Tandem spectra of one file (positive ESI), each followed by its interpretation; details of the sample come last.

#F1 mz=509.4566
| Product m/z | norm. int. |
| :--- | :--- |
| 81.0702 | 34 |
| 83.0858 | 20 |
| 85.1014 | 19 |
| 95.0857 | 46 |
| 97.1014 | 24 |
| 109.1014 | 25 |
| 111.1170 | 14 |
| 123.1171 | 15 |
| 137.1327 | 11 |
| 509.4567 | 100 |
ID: Fragment formulas: 109.1014 C8H13+, 95.0857 C7H11+, 81.0702 C6H9+. Tentative composition C32H61O4+. (p = 0.81). Retention time: 334 s.

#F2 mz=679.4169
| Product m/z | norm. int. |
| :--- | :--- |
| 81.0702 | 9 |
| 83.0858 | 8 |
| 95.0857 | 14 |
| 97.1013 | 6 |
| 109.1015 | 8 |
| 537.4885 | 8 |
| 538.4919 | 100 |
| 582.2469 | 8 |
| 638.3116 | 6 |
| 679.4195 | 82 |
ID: Small ions: 109.1015 C8H13+, 97.1013 C7H13+, 95.0857 C7H11+, 83.0858 C6H11+, 81.0702 C6H9+. Retention time: 336 s.

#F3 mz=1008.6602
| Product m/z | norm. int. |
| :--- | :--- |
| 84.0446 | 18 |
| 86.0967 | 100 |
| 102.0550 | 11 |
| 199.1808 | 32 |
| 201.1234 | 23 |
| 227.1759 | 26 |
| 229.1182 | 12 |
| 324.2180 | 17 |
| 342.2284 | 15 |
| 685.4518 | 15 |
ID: Fragments: 227.1759 C12H23N2O2+, 199.1808 C11H23N2O+, 86.0967 C5H12N+. Ion C51H90N7O13+, likely [M+H]+ of C51H89N7O13; structure open. Likely class: Peptidomimetics. (p = 0.99). Retention time: 336 s.
Ranked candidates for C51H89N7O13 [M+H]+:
  Surfactin A, CC(C)CCCCCCCC1CC(=O)NC(CCC(=O)O)C(=O)NC(CC(C)C)C(=O)NC(CC(C)C)C(=O)NC(C(C)C)C(=O)NC(CC(=O)O)C(=O)NC(CC(C)C)C(=O)NC(CC(C)C)C(=O)O1 30%
  CCC(C)CCCCCCC1CC(=O)NC(CCC(=O)O)C(=O)NC(CC(C)C)C(=O)NC(CC(C)C)C(=O)NC(C(C)C)C(=O)NC(CC(=O)O)C(=O)NC(CC(C)C)C(=O)NC(C(C)CC)C(=O)O1 16%
  CCC(C)CCCCCCC1CC(=O)NC(CCC(=O)O)C(=O)NC(CC(C)C)C(=O)NC(CC(C)C)C(=O)NC(C(C)C)C(=O)NC(CC(=O)O)C(=O)NC(CC(C)C)C(=O)NC(CC(C)C)C(=O)O1 16%
  CCC(C)C1NC(=O)C(CC(C)C)NC(=O)C(CC(=O)O)NC(=O)C(C(C)C)NC(=O)C(CC(C)C)NC(=O)C(CC(C)C)NC(=O)C(CCC(=O)O)NC(=O)CC(CCCCCCCC(C)C)OC1=O 13%
  not listed 25%

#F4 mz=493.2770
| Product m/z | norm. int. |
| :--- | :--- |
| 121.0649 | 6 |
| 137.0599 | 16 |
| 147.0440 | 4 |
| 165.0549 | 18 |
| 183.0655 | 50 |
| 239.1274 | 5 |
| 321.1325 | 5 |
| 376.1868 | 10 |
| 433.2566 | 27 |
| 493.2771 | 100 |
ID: Assigned ions: 433.2566 C23H38NaO6+, 239.1274 C13H19O4+, 183.0655 C9H11O4+, 165.0549 C9H9O3+, 137.0599 C8H9O2+, 121.0649 C8H9O+. Ion C25H42NaO8+, likely [M+Na]+ of C25H42O8; structure open. (p = 0.78). Retention time: 337 s.

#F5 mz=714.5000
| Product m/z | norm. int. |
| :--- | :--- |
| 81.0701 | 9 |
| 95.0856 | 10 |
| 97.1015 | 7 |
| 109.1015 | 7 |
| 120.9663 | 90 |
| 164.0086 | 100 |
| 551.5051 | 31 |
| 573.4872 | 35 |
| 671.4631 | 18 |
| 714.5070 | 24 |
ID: Small ions: 109.1015 C8H13+, 97.1015 C7H13+, 95.0856 C7H11+, 81.0701 C6H9+. Retention time: 337 s.

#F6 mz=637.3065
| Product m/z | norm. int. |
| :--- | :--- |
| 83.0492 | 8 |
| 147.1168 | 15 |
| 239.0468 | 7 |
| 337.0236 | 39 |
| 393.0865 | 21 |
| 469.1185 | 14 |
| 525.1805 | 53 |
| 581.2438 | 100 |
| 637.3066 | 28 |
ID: Tentatively CC(C)(C)c1ccc(OP2(=O)OCC3(CO2)COP(=O)(Oc2ccc(C(C)(C)C)cc2C(C)(C)C)OC3)c(C(C)(C)C)c1 (C33H50O8P2, [M+H]+). Likely class: Organic phosphoric acids and derivatives. (p = 0.65). Retention time: 338 s.
Ranked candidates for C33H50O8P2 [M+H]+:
  CC(C)(C)c1ccc(OP2(=O)OCC3(CO2)COP(=O)(Oc2ccc(C(C)(C)C)cc2C(C)(C)C)OC3)c(C(C)(C)C)c1 65%
  not listed 35%

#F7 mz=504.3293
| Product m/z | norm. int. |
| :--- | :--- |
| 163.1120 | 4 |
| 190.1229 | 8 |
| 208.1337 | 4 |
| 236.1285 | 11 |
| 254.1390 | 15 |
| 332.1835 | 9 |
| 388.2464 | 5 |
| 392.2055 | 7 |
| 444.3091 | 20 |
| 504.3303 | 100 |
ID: Fragments: 444.3091 C25H43NNaO4+, 254.1390 C13H20NO4+. Tentative composition C27H47NNaO6+. (p = 0.61). Retention time: 339 s.

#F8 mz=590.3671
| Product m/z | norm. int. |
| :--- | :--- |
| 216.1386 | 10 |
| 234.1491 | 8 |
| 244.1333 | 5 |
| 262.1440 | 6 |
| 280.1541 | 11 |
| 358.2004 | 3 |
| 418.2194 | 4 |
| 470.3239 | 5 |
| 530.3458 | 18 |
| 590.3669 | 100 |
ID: Tentative formulas, best first: C26H57NO11P+ 0.75; C31H53NNaO8+ 0.24. Top candidate: [M+H]+ of C26H56NO11P. Precursor loses C2H4O2 to 530.3458. Retention time: 339 s.

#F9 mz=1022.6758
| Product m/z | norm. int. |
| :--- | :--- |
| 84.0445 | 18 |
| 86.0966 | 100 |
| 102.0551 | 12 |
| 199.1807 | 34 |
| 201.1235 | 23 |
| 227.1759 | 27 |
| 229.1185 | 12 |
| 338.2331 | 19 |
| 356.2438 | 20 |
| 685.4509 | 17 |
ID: Peaks explained: 227.1759 C12H23N2O2+, 201.1235 C9H17N2O3+, 199.1807 C11H23N2O+, 86.0966 C5H12N+. Ion C52H92N7O13+, likely [M+H]+ of C52H91N7O13; structure open. Likely class: Peptidomimetics. (p = 1.00). Retention time: 340 s.
Ranked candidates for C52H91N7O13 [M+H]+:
  Surfactin B, CC(C)CCCCCCCCC1CC(=O)NC(CCC(=O)O)C(=O)NC(CC(C)C)C(=O)NC(CC(C)C)C(=O)NC(C(C)C)C(=O)NC(CC(=O)O)C(=O)NC(CC(C)C)C(=O)NC(CC(C)C)C(=O)O1 30%
  CCC(C)CCCCCCCC1CC(=O)NC(CCC(=O)O)C(=O)NC(CC(C)C)C(=O)NC(CC(C)C)C(=O)NC(C(C)C)C(=O)NC(CC(=O)O)C(=O)NC(CC(C)C)C(=O)NC(CC(C)C)C(=O)O1 17%
  CCC(C)C1NC(=O)C(CC(C)C)NC(=O)C(CC(=O)O)NC(=O)C(C(C)C)NC(=O)C(CC(C)C)NC(=O)C(CC(C)C)NC(=O)C(CCC(=O)O)NC(=O)CC(CCCCCCCCC(C)C)OC1=O 16%
  Surfactin, CCCCCCCCCCCC1CC(=O)NC(CCC(=O)O)C(=O)NC(CC(C)C)C(=O)NC(CC(C)C)C(=O)NC(C(C)C)C(=O)NC(CC(=O)O)C(=O)NC(CC(C)C)C(=O)NC(CC(C)C)C(=O)O1 9%
  not listed 28%

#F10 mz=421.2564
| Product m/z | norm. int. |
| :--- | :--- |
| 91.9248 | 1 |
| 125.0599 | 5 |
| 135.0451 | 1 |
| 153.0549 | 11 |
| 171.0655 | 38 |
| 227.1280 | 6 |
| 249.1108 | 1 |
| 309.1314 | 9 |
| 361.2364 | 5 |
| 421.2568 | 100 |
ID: Main product ions: 309.1314 C14H22NaO6+, 227.1280 C12H19O4+, 171.0655 C8H11O4+, 153.0549 C8H9O3+. Ion C22H38NaO6+, likely [M+Na]+ of C22H38O6; structure open. (p = 0.77). Retention time: 340 s.

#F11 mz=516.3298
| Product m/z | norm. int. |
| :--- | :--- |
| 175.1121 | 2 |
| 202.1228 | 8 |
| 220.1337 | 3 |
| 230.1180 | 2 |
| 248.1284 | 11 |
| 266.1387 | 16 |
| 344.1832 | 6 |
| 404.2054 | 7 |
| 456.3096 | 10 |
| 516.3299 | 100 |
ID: Tentative formulas, best first: C23H51NO9P+ 0.37; C28H47NNaO6+ 0.17. Precursor loses C2H4O2 to 456.3096. Retention time: 343 s.

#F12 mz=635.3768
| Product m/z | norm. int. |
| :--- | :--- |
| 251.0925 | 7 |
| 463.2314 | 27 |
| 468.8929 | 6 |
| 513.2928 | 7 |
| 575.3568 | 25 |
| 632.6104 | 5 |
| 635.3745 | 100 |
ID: Tentative composition C33H56NaO10+. A better scan would help confirm this. (p = 0.69). Retention time: 343 s.

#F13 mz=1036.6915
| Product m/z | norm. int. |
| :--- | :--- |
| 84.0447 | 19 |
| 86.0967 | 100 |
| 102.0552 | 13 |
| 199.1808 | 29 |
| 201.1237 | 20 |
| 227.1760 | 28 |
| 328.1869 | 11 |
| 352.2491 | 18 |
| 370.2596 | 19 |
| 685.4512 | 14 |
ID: Fragment formulas: 227.1760 C12H23N2O2+, 199.1808 C11H23N2O+, 86.0967 C5H12N+. Ion C53H94N7O13+, likely [M+H]+ of C53H93N7O13; structure open. Likely class: Peptidomimetics. (p = 1.00). Retention time: 344 s.
Ranked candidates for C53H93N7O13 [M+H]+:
  Surfactin C, CC(C)CCCCCCCCCC1CC(O)=NC(CCC(=O)O)C(O)=NC(CC(C)C)C(O)=NC(CC(C)C)C(O)=NC(C(C)C)C(O)=NC(CC(=O)O)C(O)=NC(CC(C)C)C(O)=NC(CC(C)C)C(=O)O1 30%
  CCCCCCCCCCCCC1CC(=O)NC(CCC(=O)O)C(=O)NC(CC(C)C)C(=O)NC(CC(C)C)C(=O)NC(C(C)C)C(=O)NC(CC(=O)O)C(=O)NC(CC(C)C)C(=O)NC(CC(C)C)C(=O)O1 15%
  CC(C)CCCCCCCCCCC1OC(=O)C(CC(C)C)NC(=O)C(CC(C)C)NC(=O)C(CC(=O)O)NC(=O)C(C(C)C)NC(=O)C(CC(C)C)NC(=O)C(CC(C)C)NC(=O)C(CCC(=O)O)NC1=O 7%
  CCC(C)CCCCCCCCC1CC(O)=NC(CCC(=O)O)C(O)=NC(CC(C)C)C(O)=NC(CC(C)C)C(O)=NC(C(C)C)C(O)=NC(CC(=O)O)C(O)=NC(CC(C)C)C(O)=NC(CC(C)C)C(=O)O1 6%
  CCC(C)CCCCCCCCC1CC(=O)NC(CCC(=O)O)C(=O)NC(CC(C)C)C(=O)NC(CC(C)C)C(=O)NC(C(C)C)C(=O)NC(CC(=O)O)C(=O)NC(CC(C)C)C(=O)NC(C(C)CC)C(=O)O1 5%
  not listed 37%

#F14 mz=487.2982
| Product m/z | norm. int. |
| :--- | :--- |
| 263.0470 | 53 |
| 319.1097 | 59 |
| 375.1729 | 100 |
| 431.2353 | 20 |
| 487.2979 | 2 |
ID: Peaks explained: 375.1729 C21H28O4P+, 319.1097 C17H20O4P+. Tentatively CC(C)(C)c1cc2c(c(C(C)(C)C)c1)OP(=O)(O)Oc1c(cc(C(C)(C)C)cc1C(C)(C)C)C2 (C29H43O4P, [M+H]+). Likely class: Organic phosphoric acids and derivatives. (p = 0.54). Retention time: 345 s.
Ranked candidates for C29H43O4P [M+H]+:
  CC(C)(C)c1cc2c(c(C(C)(C)C)c1)OP(=O)(O)Oc1c(cc(C(C)(C)C)cc1C(C)(C)C)C2 54%
  CC(C)(C)c1ccc2c(C(C)(C)C)c1Cc1c(C(C)(C)C)ccc(c1C(C)(C)C)OP(=O)(O)O2 4%
  COP1(=O)Oc2c(cc(C(C)(C)C)cc2C(C)(C)C)-c2cc(C(C)(C)C)cc(C(C)(C)C)c2O1 4%
  CC(C)(C)c1cc2c(c(C(C)(C)C)c1)Cc1c(cc(C(C)(C)C)cc1C(C)(C)C)OP(=O)(O)O2 4%
  not listed 34%

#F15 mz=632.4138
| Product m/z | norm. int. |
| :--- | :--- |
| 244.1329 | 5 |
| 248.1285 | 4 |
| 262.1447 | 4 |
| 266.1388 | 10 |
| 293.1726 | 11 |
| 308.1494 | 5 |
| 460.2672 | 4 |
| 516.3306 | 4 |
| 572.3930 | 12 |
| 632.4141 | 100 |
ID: Peaks explained: 460.2672 C24H39NNaO6+, 308.1494 C16H22NO5+, 293.1726 C15H26NaO4+, 266.1388 C14H20NO4+, 262.1447 C15H20NO3+, 244.1329 C15H18NO2+. Tentative composition C34H59NNaO8+. (p = 0.58). Retention time: 348 s.

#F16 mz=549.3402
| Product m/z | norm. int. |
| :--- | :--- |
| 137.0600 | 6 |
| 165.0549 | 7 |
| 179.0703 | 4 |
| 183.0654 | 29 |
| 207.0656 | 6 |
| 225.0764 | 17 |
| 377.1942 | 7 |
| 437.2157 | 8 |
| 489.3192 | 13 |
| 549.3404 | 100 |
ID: Precursor loses C2H4O2 to 489.3192. Retention time: 349 s.

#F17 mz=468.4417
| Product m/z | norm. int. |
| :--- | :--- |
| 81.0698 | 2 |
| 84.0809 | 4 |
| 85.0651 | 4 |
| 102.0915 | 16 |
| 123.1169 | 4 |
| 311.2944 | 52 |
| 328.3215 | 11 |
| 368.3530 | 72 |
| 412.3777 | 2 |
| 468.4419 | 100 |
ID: Fragments: 368.3530 C23H46NO2+, 328.3215 C20H42NO2+, 311.2944 C20H39O2+, 102.0915 C5H12NO+, 85.0651 C5H9O+, 84.0809 C5H10N+. [M+H]+ of C29H57NO3; probably CCCCCCCCCCCCCCCCCC(=O)OCCN1C(C)(C)CC(O)CC1(C)C or a near isomer. (p = 0.71). Retention time: 350 s.
Ranked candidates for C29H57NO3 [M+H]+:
  CCCCCCCCCCCCCCCCCC(=O)OCCN1C(C)(C)CC(O)CC1(C)C 71%
  not listed 29%

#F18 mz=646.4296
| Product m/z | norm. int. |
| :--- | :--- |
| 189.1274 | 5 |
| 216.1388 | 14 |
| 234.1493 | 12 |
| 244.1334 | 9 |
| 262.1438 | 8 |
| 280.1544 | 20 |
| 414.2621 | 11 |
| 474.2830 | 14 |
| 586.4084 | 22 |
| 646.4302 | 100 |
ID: Fragments: 586.4084 C33H57NNaO6+, 280.1544 C15H22NO4+. Ion C35H61NNaO8+, likely [M+Na]+ of C35H61NO8; structure open. (p = 0.76). Retention time: 351 s.

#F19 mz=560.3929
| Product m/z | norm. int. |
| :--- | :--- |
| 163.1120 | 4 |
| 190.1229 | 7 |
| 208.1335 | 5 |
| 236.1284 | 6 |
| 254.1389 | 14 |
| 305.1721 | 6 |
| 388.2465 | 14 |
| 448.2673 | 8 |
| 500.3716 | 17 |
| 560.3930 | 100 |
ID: Assigned ions: 500.3716 C29H51NNaO4+, 388.2465 C21H35NNaO4+, 254.1389 C13H20NO4+. Tentative composition C31H55NNaO6+. (p = 0.66). Retention time: 352 s.

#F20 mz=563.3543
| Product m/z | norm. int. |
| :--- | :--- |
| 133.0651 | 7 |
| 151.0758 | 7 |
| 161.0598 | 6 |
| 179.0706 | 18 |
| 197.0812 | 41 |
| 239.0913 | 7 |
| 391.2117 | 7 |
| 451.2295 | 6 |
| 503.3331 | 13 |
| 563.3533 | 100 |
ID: Precursor loses C2H4O2 to 503.3331. Small ions: 151.0758 C9H11O2+. Retention time: 352 s.

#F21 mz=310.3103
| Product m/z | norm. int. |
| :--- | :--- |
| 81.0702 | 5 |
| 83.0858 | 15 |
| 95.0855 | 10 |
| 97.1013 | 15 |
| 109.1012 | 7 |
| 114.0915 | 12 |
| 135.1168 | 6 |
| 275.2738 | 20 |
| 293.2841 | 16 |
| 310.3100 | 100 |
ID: Ion C20H40NO+, likely [M+H]+ of C20H39NO; structure open. (p = 0.83). Retention time: 354 s.

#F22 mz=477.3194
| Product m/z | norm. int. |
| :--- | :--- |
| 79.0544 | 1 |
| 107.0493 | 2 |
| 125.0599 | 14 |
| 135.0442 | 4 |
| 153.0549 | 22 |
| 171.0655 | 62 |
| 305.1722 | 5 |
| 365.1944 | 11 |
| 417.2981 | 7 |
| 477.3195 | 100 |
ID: Peaks explained: 417.2981 C24H42NaO4+, 365.1944 C18H30NaO6+, 305.1722 C16H26NaO4+, 171.0655 C8H11O4+, 153.0549 C8H9O3+, 125.0599 C7H9O2+. Ion C26H46NaO6+, likely [M+Na]+ of C26H46O6; structure open. (p = 0.90). Retention time: 354 s.
Ranked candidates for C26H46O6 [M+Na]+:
  CCCCC(CC)COC(=O)C1CCC(OC(C)=O)CC1C(=O)OCC(CC)CCCC (in silico) 6%
  CCCCC(CC)COC(=O)C1CC(OC(C)=O)CC(C(=O)OCC(CC)CCCC)C1 (in silico) 4%
  not listed 90%

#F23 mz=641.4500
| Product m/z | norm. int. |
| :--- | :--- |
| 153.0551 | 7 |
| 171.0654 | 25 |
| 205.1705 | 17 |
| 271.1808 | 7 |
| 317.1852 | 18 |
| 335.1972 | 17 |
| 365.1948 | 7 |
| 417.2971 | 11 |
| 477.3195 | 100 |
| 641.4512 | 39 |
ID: Tentative composition C36H62N2NaO6+. This ion alone may not settle the call. (p = 0.56). Retention time: 354 s.

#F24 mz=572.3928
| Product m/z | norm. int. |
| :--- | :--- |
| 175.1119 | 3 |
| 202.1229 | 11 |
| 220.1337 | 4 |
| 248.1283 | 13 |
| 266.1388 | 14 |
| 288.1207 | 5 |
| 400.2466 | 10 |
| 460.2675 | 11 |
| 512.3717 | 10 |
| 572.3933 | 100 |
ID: Tentative formulas, best first: C27H59NO9P+ 0.12. Precursor loses C2H4O2 to 512.3717. Retention time: 356 s.

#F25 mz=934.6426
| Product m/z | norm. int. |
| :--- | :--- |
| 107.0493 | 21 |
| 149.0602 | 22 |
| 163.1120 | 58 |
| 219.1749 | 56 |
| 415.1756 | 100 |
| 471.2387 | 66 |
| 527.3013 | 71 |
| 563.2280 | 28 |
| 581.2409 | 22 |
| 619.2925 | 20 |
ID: Peaks explained: 527.3013 C31H43O7+, 415.1756 C23H27O7+. [M+NH4]+ of C56H84O10, probably CC(C)(C)c1cc(CCC(=O)OCC(CO)(COC(=O)CCc2cc(C(C)(C)C)c(O)c(C(C)(C)C)c2)COC(=O)CCc2cc(C(C)(C)C)c(O)c(C(C)(C)C)c2)cc(C(C)(C)C)c1O. (p = 0.74). Retention time: 358 s.
Ranked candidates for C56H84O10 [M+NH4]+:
  CC(C)(C)c1cc(CCC(=O)OCC(CO)(COC(=O)CCc2cc(C(C)(C)C)c(O)c(C(C)(C)C)c2)COC(=O)CCc2cc(C(C)(C)C)c(O)c(C(C)(C)C)c2)cc(C(C)(C)C)c1O 74%
  not listed 26%

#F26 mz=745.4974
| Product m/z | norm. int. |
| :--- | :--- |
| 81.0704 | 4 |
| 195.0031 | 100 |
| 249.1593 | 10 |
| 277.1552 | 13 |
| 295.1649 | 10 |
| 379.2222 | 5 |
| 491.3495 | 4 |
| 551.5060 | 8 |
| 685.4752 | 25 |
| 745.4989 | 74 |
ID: Fragments: 551.5060 C35H67O4+, 277.1552 C11H27NaO4P+, 195.0031 C3H9NaO6P+. Tentative composition C38H75NaO10P+. (p = 0.54). Retention time: 360 s.

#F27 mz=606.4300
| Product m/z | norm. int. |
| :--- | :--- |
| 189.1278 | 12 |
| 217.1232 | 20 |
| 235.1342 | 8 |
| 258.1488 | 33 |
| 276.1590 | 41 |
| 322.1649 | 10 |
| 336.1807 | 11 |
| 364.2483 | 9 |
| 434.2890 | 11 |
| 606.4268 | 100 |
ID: No annotation. Retention time: 362 s.

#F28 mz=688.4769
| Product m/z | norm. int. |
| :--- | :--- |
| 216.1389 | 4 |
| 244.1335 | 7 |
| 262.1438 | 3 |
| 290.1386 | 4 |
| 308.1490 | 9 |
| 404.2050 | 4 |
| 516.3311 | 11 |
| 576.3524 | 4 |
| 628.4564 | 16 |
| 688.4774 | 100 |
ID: Tentative formulas, best first: C38H67NNaO8+ 0.10. Precursor loses C2H4O2 to 628.4564. Retention time: 363 s.

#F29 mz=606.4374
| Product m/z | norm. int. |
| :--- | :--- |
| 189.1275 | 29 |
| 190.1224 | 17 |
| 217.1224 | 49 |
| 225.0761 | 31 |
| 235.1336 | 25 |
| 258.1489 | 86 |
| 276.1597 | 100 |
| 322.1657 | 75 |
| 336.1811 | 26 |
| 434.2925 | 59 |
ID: Tentative formulas, best first: C35H60NO7+ 0.78. Assuming C35H60NO7+: fragment formulas: 322.1657 C17H24NO5+, 276.1597 C16H22NO3+, 258.1489 C16H20NO2+. Retention time: 365 s.

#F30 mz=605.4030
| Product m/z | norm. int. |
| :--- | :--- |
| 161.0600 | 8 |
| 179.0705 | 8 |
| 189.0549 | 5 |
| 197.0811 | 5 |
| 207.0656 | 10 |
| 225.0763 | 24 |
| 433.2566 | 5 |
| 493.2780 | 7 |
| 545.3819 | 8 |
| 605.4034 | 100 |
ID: Fragment formulas: 225.0763 C11H13O5+, 207.0656 C11H11O4+. Tentative composition C33H58NaO8+. (p = 0.67). Retention time: 366 s.

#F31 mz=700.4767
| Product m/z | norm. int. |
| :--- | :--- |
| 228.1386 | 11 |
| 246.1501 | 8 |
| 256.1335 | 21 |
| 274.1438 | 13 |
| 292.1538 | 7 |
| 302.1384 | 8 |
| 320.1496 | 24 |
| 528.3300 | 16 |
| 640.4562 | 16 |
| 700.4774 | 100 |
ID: Tentative formulas, best first: C34H71NO11P+ 0.23; C39H67NNaO8+ 0.11. Precursor loses C2H4O2 to 640.4562. Retention time: 368 s.

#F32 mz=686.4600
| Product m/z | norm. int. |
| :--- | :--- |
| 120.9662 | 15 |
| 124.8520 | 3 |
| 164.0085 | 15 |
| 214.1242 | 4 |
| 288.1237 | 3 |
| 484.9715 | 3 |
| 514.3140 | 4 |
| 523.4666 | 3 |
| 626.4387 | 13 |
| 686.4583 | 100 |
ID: Tentative composition C38H65NNaO8+. (p = 0.52). Retention time: 369 s.

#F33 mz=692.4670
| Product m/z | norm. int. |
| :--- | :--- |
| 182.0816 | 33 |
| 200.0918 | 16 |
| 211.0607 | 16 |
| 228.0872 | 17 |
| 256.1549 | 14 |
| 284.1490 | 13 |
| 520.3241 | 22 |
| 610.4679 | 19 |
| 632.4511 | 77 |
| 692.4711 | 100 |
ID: Main product ions: 520.3241 C27H47NNaO7+, 228.0872 C10H14NO5+, 182.0816 C9H12NO3+. Ion C37H67NNaO9+, likely [M+Na]+ of C37H67NO9; structure open. (p = 0.85). Retention time: 369 s.

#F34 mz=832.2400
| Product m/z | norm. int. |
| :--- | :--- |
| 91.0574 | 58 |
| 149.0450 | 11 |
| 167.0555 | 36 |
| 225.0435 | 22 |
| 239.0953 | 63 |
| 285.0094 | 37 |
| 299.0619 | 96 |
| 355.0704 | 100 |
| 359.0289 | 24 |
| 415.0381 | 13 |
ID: Likely siloxane background ion. (p = 0.95). Retention time: 381 s.

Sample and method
Organism or sample type: Bacillus subtilis
MS platform: Q Exactive
Sample metadata: medium: LB; material: whole cells
Title: Bacilus subtilis fungus interaction II
Repository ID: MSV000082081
